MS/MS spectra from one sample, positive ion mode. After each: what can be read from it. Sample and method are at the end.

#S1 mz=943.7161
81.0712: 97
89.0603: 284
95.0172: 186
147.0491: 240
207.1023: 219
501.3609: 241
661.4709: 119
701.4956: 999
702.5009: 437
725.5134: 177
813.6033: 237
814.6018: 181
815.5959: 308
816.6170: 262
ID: Fragments with one fitting formula: 89.0603 C4H9O2+. Possible markers: 89.0603 (polyethylene glycol unit). RT = 7.4 min

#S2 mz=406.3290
89.0612: 71
100.1127: 35 = C6H14N+
161.8612: 37
269.0436: 154
360.3238: 843 = C22H43NNaO+
361.3257: 264
406.3284: 999 = C23H45NNaO3+ (precursor)
ID: C23H45NNaO3+; most likely C23H45NO3 as [M+Na]+. No structure assigned. A better scan would help confirm this. RT = 7.4 min.
Candidates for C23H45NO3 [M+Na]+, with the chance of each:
- Serinolamide A, CCCCCCCCCCCCCC=CCCC(=O)N(C)C(CO)COC (0.11)
- 11-(dodecanoylamino)undecanoic acid, CCCCCCCCCCCC(=O)NCCCCCCCCCCC(=O)O (0.03)
- other (0.86)

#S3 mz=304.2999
81.0711: 19 = C6H9+
91.0547: 399 = C7H7+
95.0867: 18 = C7H11+
113.0613: 23
133.1025: 19 = C10H13+
137.1344: 18
201.1665: 33
212.2404: 230
213.2427: 29
259.2091: 24
269.2300: 63
287.2062: 32
287.2408: 89
304.2996: 999 = C21H38N+ (precursor)
ID: Ion formula C21H38N+; adduct and structure open. Class: Benzene and substituted derivatives. A better scan would help confirm this. RT = 7.4 min

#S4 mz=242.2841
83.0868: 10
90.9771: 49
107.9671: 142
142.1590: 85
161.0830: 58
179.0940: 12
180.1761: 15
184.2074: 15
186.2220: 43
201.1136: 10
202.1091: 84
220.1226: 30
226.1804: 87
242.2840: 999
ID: Ion formula C16H36N+; adduct and structure open. RT = 7.4 min

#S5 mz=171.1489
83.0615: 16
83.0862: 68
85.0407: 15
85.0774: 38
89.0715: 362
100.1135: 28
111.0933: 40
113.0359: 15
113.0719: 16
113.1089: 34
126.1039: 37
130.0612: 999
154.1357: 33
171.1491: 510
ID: C9H19N2O+; most likely C9H18N2O as [M+H]+. No structure assigned. Much of the strong signal is not assigned to this ion. RT = 7.4 min

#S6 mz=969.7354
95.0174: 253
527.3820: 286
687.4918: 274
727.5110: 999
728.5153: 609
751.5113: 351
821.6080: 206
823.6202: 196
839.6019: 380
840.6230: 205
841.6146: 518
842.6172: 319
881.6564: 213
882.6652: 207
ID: Not annotated. RT = 7.4 min

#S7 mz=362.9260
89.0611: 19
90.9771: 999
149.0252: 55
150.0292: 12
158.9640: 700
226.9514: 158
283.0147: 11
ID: Probably not a sample metabolite as such: salt cluster ion, C5H5O10Na6+. RT = 7.5 min

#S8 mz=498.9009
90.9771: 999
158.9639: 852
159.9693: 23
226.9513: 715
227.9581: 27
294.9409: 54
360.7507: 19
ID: Probably not a sample metabolite as such: salt cluster ion, C7H3O10F6Na6+. RT = 7.5 min

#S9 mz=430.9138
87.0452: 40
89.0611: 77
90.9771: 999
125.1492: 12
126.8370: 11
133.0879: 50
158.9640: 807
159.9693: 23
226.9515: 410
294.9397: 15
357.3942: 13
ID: Probably not a sample metabolite as such: salt cluster ion, C6H6O12Na7+. RT = 7.5 min

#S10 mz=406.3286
89.0612: 69
135.0040: 50
162.9805: 44
269.0423: 69
360.3234: 732 = C22H43NNaO+
361.3273: 311
406.3290: 999 = C23H45NNaO3+ (precursor)
ID: C23H45NNaO3+; most likely C23H45NO3 as [M+Na]+. No structure assigned. A better scan would help confirm this. RT = 7.5 min.
Candidates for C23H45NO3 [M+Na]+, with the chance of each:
- Serinolamide A, CCCCCCCCCCCCCC=CCCC(=O)N(C)C(CO)COC (0.26)
- 11-(dodecanoylamino)undecanoic acid, CCCCCCCCCCCC(=O)NCCCCCCCCCCC(=O)O (0.03)
- other (0.71)

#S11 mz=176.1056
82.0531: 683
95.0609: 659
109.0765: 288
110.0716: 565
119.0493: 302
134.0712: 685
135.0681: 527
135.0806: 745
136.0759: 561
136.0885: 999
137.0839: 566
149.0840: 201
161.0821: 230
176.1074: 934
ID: Fragments with one fitting formula: 134.0712 C7H8N3+, 110.0716 C5H8N3+, 109.0765 C6H9N2+. Possible markers: 110.0716 (histidine immonium). RT = 7.5 min

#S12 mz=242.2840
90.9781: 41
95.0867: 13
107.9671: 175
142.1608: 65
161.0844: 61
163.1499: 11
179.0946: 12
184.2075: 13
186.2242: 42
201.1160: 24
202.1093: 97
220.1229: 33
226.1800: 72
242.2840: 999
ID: Ion formula C16H36N+; adduct and structure open. RT = 7.5 min

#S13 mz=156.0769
87.0557: 75 = C3H7N2O+
97.0775: 90
98.0479: 539
102.0918: 42
110.0716: 999 = C5H8N3+
111.0761: 60
111.0920: 56
112.0873: 43 = C5H10N3+
114.0663: 114 = C4H8N3O+
114.1029: 63
138.1026: 39
139.0740: 435 = C6H9N3O+•
140.0779: 31
140.1180: 31
ID: C6H10N3O2+; most likely C6H9N3O2 as [M+H]+. No structure assigned. RT = 7.5 min

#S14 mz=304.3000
81.0711: 29 = C6H9+
90.9778: 26
91.0548: 398 = C7H7+
95.0868: 34 = C7H11+
113.0607: 31
133.1024: 29 = C10H13+
161.1346: 27
201.1672: 84
212.2378: 245 = C14H30N+
213.2425: 26
259.2095: 35
287.2064: 37
287.2417: 76
304.2997: 999 = C21H38N+ (precursor)
ID: Ion formula C21H38N+; adduct and structure open. A better scan would help confirm this. RT = 7.5 min

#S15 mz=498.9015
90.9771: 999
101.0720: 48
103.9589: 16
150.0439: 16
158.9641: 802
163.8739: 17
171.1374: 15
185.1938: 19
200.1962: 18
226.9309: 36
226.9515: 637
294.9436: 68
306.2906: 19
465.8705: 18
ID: Probably not a sample metabolite as such: salt cluster ion, C7H3O10F6Na6+. RT = 7.6 min

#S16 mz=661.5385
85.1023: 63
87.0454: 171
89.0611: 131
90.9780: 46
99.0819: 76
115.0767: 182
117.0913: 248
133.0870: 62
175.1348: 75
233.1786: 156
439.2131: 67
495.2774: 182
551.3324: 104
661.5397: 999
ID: Ion formula C39H74NaO6+; adduct and structure open. This ion alone may not settle the call. RT = 7.6 min

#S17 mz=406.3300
89.0609: 63
95.0863: 31 = C7H11+
135.0037: 52
150.1053: 46
184.8898: 34
269.0425: 74
289.0606: 38
360.3245: 567 = C22H43NNaO+
361.3330: 153
406.3297: 999 = C23H45NNaO3+ (precursor)
ID: Best ion formula, uncertain: C23H45NNaO3+. A better scan would help confirm this. RT = 7.6 min

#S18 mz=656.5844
81.0713: 222
85.1026: 261
95.0860: 583 = C7H11+
99.0811: 362 = C6H11O+
109.1027: 369
383.3160: 999 = C23H43O4+
384.3261: 295
411.3467: 569 = C25H47O4+
412.3576: 227
439.3845: 286
467.4192: 205
495.4500: 215
523.4693: 489
524.4861: 199 = C36H62NO+
ID: C39H78NO6+; most likely C39H74O6 as [M+NH4]+. No structure assigned. Class: Glycerolipids. RT = 7.6 min

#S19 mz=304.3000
81.0709: 22 = C6H9+
91.0547: 488 = C7H7+
95.0866: 26 = C7H11+
109.1019: 28 = C8H13+
113.0606: 24
159.1178: 29 = C12H15+
201.1659: 42
212.2370: 206 = C14H30N+
259.2081: 32
269.2310: 83
287.2070: 43
287.2413: 120
288.2422: 25
304.2997: 999 = C21H38N+ (precursor)
ID: Ion formula C21H38N+; adduct and structure open. A better scan would help confirm this. RT = 7.6 min

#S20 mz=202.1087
119.0618: 45 = C7H7N2+
120.0558: 136 = C6H6N3+
122.0728: 63 = C6H8N3+
124.0870: 173 = C6H10N3+
134.0715: 69 = C7H8N3+
135.0680: 53 = C6H7N4+
142.1607: 42
161.0821: 999 = C8H9N4+
162.0890: 116
162.1048: 45
163.0996: 46
175.1004: 42
179.0927: 123
202.1116: 278 = C10H12N5+ (precursor)
ID: Best ion formula, uncertain: C10H12N5+. A better scan would help confirm this. RT = 7.7 min

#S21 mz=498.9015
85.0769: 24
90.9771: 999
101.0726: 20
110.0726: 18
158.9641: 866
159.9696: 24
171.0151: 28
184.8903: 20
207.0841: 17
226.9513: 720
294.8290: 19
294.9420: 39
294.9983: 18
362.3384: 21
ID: Probably not a sample metabolite as such: salt cluster ion, C7H3O10F6Na6+. RT = 7.7 min

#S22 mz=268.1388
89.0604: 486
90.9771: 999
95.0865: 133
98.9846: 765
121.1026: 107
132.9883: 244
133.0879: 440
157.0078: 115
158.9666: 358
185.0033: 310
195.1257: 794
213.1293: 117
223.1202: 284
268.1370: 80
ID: Best ion formula, uncertain: C10H22NO7+. This spectrum alone may not be enough to confirm it. Much of the strong signal is not assigned to this ion. RT = 7.7 min

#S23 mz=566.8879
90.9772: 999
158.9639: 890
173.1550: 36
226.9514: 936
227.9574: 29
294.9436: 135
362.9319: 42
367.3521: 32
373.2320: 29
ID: Reads as inorganic or metal-containing ion. RT = 7.7 min

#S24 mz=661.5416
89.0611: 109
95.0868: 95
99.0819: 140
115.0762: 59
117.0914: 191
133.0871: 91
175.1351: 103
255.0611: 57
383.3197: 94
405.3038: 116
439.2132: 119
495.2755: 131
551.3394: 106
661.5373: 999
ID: Fragments with one fitting formula: 133.0871 C6H13O3+, 115.0762 C6H11O2+, 95.0868 C7H11+. Possible markers: 133.0871 (polyethylene glycol unit). RT = 7.7 min

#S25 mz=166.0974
83.0610: 122 = C4H7N2+
107.0607: 50 = C6H7N2+
109.0763: 38
123.0919: 53 = C7H11N2+
124.0871: 999 = C6H10N3+
125.0712: 99 = C6H9N2O+
125.0823: 354
125.0906: 71
126.0772: 22
148.0869: 102 = C8H10N3+
149.0708: 61 = C8H9N2O+
149.0822: 37
150.0654: 22
166.0973: 408 = C8H12N3O+ (precursor)
ID: C8H12N3O+; most likely C8H11N3O as [M+H]+. No structure assigned. RT = 7.7 min.
Candidates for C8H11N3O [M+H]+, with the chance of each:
- N-(2,5-dimethylpyrimidin-4-yl)acetamide, CC(=O)Nc1nc(C)ncc1C (in silico) (0.09)
- CC(=O)Nc1cnc(C)nc1C (in silico) (0.04)
- CC(=O)Nc1nc(C)cnc1C (in silico) (0.04)
- other (0.83)

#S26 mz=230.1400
82.0658: 12 = C5H8N+
107.0607: 35 = C6H7N2+
124.0871: 37 = C6H10N3+
148.0869: 176 = C8H10N3+
149.0712: 70 = C6H7N5+•
149.0819: 10 = C7H9N4+
149.0918: 13
172.0868: 22 = C10H10N3+
184.8891: 14
189.1134: 117 = C10H13N4+
190.1001: 57
190.1187: 14
213.1135: 35 = C12H13N4+
230.1400: 999 = C12H16N5+ (precursor)
ID: Best ion formula, uncertain: C12H16N5+. Class: Diazines. RT = 7.8 min

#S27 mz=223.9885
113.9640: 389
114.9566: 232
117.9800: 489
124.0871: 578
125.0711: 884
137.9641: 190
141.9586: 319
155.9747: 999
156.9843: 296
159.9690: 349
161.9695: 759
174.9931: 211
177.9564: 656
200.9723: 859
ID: Reads as inorganic or metal-containing ion. RT = 7.8 min

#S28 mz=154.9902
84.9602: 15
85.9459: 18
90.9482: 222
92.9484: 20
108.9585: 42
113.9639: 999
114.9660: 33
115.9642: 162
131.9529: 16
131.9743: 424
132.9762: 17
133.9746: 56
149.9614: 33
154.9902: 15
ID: Reads as inorganic or metal-containing ion. RT = 7.8 min

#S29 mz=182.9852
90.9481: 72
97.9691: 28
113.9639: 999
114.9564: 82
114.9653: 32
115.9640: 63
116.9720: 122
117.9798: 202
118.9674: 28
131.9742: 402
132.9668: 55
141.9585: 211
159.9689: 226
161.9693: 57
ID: Reads as inorganic or metal-containing ion. RT = 7.8 min

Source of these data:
Listed for the study as a whole: Homo sapiens, environmental samples
MS platform: Orbitrap (Q-Exactive)
Study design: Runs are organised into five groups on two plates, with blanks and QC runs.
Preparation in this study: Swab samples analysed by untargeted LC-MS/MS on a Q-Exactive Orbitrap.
This injection: material: swab
